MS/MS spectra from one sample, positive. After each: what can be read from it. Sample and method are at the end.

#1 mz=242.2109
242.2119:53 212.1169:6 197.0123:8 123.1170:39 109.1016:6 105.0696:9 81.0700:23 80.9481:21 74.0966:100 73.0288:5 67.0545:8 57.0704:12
C14H28NO2+; most likely C14H27NO2 as [M+H]+. No structure assigned. (p = 0.87). tR 3.3 min.
Fragment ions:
- 242.2119 = precursor
- 123.1170 = C9H15+ (C5H13NO2 lost)
- 109.1016 = C8H13+ (C6H15NO2 lost)
- 105.0696 = C8H9+ (C6H19NO2 lost)
- 81.0700 = C6H9+ (C8H19NO2 lost)
- 74.0966 = C4H12N+ (C10H16O2 lost)
- 73.0288 = C3H5O2+ (C11H23N lost)
- 67.0545 = C5H7+ (C9H21NO2 lost)
- 57.0704 = C4H9+ (C10H19NO2 lost)

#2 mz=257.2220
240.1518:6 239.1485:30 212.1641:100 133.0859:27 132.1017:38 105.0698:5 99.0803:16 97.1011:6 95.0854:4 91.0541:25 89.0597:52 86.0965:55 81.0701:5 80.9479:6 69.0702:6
Tentative composition C14H29N2O2+. This ion alone may not settle the call. (p = 0.82). tR 3.3 min.
Fragment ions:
- 212.1641 = C12H22NO2+ (C2H7N lost)
- 132.1017 = C6H14NO2+ (C8H15N lost)
- 105.0698 = C8H9+ (C6H20N2O2 lost)
- 99.0803 = C6H11O+ (C8H18N2O lost)
- 97.1011 = C7H13+ (C7H16N2O2 lost)
- 95.0854 = C7H11+ (C7H18N2O2 lost)
- 91.0541 = C7H7+ (C7H22N2O2 lost)
- 86.0965 = C5H12N+ (C9H17NO2 lost)
- 81.0701 = C6H9+ (C8H20N2O2 lost)
- 69.0702 = C5H9+ (C9H20N2O2 lost)

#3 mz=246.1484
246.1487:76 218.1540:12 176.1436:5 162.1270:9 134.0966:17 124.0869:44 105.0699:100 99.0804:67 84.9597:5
Tentative composition C15H20NO2+. This ion alone may not settle the call. (p = 0.76). tR 3.3 min.
Fragment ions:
- 246.1487 = precursor
- 218.1540 = C14H20NO+ (CO lost)
- 176.1436 = C12H18N+ (C3H2O2 lost)
- 162.1270 = C11H16N+ (C4H4O2 lost)
- 134.0966 = C9H12N+ (C6H8O2 lost)
- 105.0699 = C8H9+ (C7H11NO2 lost)
- 99.0804 = C6H11O+ (C9H9NO lost)

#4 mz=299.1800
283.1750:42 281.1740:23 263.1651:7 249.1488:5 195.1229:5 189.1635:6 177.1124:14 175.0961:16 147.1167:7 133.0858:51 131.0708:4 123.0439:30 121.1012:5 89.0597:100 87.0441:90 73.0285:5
Small ions: 147.1167 C11H15+, 133.0858 C6H13O3+, 89.0597 C4H9O2+, 87.0441 C4H7O2+. Possible markers: 133.0858 (polyethylene glycol unit), 89.0597 (polyethylene glycol unit). No confident formula. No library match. tR 3.3 min.

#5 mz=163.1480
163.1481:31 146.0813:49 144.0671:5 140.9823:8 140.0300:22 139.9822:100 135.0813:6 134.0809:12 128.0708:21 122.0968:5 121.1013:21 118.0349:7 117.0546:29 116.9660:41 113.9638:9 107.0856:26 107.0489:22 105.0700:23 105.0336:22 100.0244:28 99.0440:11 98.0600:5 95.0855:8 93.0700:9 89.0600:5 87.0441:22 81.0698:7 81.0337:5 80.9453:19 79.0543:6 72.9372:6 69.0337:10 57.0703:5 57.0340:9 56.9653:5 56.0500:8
Tentative composition C12H19+. This scan alone may not settle the call. Much of the strong signal is not assigned to this ion. tR 3.4 min.

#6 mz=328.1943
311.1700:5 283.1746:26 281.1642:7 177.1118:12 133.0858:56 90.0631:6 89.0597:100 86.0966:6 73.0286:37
[M+NH4]+ of C13H26O8, probably O=COCCOCCOCCOCCOCCOCCO. Class: Carboxylic acids and derivatives. (p = 0.74). tR 3.4 min.
Fragment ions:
- 311.1700 = C13H27O8+ (NH3 lost)
- 283.1746 = C12H27O7+ (CH3NO lost)
- 177.1118 = C8H17O4+ from *CCOCCOCCOCCO
- 133.0858 = C6H13O3+ from *CCOCCOCCO
- 89.0597 = C4H9O2+ from *CCOCCO
- 73.0286 = C3H5O2+
Ranked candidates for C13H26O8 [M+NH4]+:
- O=COCCOCCOCCOCCOCCOCCO (74%)
- none of these (26%)

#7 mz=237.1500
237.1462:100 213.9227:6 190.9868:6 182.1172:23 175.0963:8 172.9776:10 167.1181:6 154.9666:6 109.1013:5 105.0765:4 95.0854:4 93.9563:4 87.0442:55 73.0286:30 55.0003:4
Small ions: 109.1013 C8H13+, 95.0854 C7H11+, 87.0442 C4H7O2+, 73.0286 C3H5O2+. No confident formula. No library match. tR 3.4 min.

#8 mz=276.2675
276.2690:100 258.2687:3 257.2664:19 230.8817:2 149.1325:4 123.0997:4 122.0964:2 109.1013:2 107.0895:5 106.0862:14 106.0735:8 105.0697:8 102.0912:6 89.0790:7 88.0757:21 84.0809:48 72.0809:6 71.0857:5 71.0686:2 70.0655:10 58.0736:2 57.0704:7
Tentative composition C19H34N+. (p = 0.61). tR 3.4 min.
Fragment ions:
- 276.2690 = precursor
- 149.1325 = C11H17+ (C8H17N lost)
- 122.0964 = C8H12N+ (C11H22 lost)
- 109.1013 = C8H13+ (C11H21N lost)
- 105.0697 = C8H9+ (C11H25N lost)
- 84.0809 = C5H10N+ (C14H24 lost)
- 72.0809 = C4H10N+
- 71.0857 = C5H11+
- 70.0655 = C4H8N+
- 57.0704 = C4H9+

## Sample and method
Source given for the study: environmental samples
MS platform: Q Exactive
Preparation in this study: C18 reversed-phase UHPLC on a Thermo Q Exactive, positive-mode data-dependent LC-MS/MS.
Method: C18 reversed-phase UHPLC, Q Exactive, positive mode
Dataset: EMP 500 Metabolomics
MassIVE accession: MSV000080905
